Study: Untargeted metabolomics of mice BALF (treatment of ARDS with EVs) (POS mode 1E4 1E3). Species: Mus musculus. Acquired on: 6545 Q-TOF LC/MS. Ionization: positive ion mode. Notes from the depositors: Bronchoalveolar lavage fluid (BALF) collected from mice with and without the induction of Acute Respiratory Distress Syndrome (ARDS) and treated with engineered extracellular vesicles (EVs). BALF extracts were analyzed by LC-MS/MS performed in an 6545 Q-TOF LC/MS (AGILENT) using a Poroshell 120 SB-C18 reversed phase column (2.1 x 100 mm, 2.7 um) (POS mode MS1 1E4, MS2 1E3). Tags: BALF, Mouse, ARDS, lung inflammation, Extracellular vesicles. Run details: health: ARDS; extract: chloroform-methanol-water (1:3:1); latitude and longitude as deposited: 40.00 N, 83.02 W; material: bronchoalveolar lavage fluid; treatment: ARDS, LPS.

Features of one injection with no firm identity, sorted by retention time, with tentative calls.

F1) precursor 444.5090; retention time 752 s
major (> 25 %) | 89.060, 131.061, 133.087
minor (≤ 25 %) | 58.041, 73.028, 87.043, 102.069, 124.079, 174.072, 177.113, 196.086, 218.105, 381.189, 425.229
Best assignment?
No confident match or formula.

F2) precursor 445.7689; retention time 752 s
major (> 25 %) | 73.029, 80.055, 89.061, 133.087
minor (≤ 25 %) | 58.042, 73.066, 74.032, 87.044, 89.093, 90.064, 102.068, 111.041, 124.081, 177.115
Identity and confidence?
Not annotated.

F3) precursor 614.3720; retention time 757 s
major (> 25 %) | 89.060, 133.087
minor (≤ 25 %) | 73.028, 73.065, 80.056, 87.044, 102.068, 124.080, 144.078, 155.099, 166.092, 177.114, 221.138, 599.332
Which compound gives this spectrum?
No confident match or formula.

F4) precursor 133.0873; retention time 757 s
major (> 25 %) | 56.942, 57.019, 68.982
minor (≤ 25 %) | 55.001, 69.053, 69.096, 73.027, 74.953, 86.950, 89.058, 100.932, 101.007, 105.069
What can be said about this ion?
Ion formula probably C6H13O3+. May be an in-source fragment. Some main peaks are unassigned, so the spectrum may be mixed.

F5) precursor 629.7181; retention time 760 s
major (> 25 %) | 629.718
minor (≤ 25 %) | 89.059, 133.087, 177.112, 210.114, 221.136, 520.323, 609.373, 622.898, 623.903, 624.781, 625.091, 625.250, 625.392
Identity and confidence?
No annotation.

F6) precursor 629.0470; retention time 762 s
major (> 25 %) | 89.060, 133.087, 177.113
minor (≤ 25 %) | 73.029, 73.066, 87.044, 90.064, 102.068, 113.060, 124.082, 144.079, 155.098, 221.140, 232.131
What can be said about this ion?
Unassigned.

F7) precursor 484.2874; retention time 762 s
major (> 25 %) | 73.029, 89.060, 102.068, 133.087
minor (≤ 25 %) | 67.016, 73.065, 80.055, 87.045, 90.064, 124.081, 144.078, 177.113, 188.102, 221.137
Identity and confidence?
No annotation.

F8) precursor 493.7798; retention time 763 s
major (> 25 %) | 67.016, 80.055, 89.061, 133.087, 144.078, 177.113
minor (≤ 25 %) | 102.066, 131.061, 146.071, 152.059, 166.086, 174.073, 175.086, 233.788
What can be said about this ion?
Unknown.

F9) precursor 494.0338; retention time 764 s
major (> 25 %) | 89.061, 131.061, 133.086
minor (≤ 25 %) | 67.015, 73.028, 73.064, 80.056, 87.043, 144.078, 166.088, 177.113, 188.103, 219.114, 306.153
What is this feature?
No annotation.

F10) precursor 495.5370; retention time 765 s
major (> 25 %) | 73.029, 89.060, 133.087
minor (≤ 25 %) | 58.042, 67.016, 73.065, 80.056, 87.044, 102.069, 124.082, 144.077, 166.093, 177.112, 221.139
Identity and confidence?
Not annotated.

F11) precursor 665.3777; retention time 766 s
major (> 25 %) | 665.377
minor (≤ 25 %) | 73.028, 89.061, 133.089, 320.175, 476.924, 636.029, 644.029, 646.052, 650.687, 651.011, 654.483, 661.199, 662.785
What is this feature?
Not annotated.

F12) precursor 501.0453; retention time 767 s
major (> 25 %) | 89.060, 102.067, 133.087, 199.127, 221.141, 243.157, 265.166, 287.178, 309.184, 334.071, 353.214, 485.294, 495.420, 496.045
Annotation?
Unassigned.

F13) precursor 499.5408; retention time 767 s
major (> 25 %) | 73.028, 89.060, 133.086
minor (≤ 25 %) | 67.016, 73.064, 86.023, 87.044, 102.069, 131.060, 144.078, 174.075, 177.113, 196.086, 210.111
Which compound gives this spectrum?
Unassigned.

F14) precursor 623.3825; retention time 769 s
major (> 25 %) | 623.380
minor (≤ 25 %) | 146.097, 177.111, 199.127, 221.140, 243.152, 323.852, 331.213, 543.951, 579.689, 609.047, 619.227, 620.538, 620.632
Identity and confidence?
No confident match or formula.

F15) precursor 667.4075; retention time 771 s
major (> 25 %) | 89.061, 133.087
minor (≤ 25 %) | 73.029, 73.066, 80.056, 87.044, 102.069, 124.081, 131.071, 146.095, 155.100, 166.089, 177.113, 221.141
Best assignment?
No confident match or formula.

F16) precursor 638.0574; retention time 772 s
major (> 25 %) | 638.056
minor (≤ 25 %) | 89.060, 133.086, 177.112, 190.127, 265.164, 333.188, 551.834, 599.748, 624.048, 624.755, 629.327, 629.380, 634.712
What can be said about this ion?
Unknown.

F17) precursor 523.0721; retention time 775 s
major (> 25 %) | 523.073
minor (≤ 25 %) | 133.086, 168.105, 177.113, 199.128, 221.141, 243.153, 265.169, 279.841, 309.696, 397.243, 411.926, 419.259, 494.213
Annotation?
Candidate ion formulas, none certain: C18H23N2O12S2+ 0.09.

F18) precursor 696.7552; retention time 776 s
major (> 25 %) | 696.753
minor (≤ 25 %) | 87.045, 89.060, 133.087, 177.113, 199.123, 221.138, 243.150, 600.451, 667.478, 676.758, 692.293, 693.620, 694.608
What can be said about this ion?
No annotation.

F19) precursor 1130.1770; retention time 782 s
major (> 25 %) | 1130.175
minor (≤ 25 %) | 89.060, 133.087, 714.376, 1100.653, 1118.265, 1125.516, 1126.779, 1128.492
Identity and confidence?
No annotation.

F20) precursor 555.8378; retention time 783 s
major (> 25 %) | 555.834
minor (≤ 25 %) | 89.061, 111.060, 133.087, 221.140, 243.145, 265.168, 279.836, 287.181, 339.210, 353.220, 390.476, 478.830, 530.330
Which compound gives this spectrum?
Not annotated.

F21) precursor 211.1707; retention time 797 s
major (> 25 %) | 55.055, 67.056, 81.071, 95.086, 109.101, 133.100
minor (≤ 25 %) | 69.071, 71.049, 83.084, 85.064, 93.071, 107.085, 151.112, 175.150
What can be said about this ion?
Likely the lipid FA 13:1;O (C13H24O3, [M+H-H2O]+). (p = 0.71).
Peaks: 55.055 = C4H7+; 69.071 = C5H9+; 71.049 = C4H7O+; 81.071 = C6H9+; 93.071 = C7H9+; 95.086 = C7H11+; 109.101 = C8H13+; 151.112 = C10H15O+ (C3H8O lost)

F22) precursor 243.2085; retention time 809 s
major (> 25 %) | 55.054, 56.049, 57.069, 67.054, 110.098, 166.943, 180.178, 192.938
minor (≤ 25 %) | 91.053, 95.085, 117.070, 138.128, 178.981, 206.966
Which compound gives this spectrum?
No confident match or formula.

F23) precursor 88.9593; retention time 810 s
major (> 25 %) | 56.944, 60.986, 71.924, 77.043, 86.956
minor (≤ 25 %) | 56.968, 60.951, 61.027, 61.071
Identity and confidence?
Reads as inorganic or metal-containing ion. (p = 0.80)

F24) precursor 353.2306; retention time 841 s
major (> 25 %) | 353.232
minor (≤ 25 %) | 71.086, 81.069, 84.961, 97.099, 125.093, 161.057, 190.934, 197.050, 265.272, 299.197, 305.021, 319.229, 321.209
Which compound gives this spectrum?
Precursor loses 3 H2O to 299.197.

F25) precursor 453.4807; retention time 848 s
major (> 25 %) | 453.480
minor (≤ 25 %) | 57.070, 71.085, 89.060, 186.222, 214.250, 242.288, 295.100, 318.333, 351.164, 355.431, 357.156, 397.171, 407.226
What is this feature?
Ion formula probably C29H61N2O+.

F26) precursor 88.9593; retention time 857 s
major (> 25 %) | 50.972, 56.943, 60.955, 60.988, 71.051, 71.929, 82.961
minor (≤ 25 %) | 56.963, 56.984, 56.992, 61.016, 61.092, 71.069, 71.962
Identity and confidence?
Reads as inorganic or metal-containing ion. (p = 0.65)

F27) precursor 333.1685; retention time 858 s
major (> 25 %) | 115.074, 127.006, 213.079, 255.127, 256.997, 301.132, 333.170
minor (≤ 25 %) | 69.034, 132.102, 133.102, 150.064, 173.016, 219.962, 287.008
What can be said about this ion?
No confident match or formula.

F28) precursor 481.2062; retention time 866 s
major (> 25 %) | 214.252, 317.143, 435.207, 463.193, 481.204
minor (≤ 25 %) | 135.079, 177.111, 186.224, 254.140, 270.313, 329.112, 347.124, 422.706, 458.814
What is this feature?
No confident match or formula.

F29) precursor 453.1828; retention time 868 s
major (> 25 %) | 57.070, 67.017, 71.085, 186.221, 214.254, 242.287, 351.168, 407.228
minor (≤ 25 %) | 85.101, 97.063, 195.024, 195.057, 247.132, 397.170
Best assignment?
Unknown.
